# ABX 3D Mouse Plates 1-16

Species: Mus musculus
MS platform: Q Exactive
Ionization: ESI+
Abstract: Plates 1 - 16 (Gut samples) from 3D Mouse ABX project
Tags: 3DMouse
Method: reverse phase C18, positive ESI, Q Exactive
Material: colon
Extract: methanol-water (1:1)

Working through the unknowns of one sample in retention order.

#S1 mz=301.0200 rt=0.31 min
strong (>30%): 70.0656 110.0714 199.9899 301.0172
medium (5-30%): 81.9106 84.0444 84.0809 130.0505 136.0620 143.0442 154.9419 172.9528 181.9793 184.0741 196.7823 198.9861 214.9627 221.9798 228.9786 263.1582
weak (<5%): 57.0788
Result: Fragments with one fitting formula: 84.0809 C5H10N+, 84.0444 C4H6NO+, 70.0656 C4H8N+. Commonly read as 84.0809 (lysine or pipecolate immonium), 84.0444 (glutamate or glutamine fragment), 70.0656 (proline immonium), though other structures fit.

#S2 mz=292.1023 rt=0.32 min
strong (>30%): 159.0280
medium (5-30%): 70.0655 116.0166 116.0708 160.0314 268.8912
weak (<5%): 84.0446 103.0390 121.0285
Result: Composition C11H18NO8+; not identified further. A better scan would help confirm this. Confidence 0.95.
Peaks: m/z 70.0655 C4H8N+; m/z 84.0446 C4H6NO+; m/z 103.0390 C4H7O3+; m/z 116.0708 C5H10NO2+; m/z 121.0285 C7H5O2+; m/z 159.0280 C6H7O5+
Chance of each structure: N-acetylneuraminate, CC(=O)NC1C(O)CC(O)(C(=O)O)OC1C(O)C(O)CO as [M+H-H2O]+ 0.27; 5-N-Acetyl-2-deoxy-2,3-didehydro-neuraminic acid, CC(=O)NC1C(O)C=C(C(=O)O)OC1C(O)C(O)CO as [M+H]+ 0.18; N-acetyl-2,7-anhydro-alpha-neuraminic acid, CC(=O)NC1C(O)CC2(C(=O)O)OC(C(O)CO)C1O2 as [M+H]+ 0.05; CC(=O)NC1C2CC(O)(OC1C(O)C(O)CO)C(=O)O2 as [M+H]+ 0.04; CC(=O)NC1C2CC(O)(C(=O)O)OC1C(O)C(CO)O2 as [M+H]+ 0.04; other 0.42

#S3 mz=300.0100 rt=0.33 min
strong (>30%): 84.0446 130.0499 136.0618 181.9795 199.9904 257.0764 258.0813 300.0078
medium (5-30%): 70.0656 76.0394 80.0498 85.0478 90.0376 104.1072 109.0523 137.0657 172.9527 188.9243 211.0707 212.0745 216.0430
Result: Fragments with one fitting formula: 130.0499 C5H8NO3+, 84.0446 C4H6NO+, 80.0498 C5H6N+, 76.0394 C2H6NO2+, 70.0656 C4H8N+. Commonly read as 84.0446 (glutamate or glutamine fragment), though other structures fit.
